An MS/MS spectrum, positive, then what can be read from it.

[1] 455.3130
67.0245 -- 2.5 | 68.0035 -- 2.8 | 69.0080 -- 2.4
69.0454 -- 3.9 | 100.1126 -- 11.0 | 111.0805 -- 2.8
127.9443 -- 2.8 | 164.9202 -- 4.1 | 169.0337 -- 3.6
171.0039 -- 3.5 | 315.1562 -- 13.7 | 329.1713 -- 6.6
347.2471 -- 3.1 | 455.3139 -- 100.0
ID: The ion is C27H44NaO4+. This ion alone may not settle the call. Eluted at 36.4 min.

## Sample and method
Species named by the depositors: Water
Sample: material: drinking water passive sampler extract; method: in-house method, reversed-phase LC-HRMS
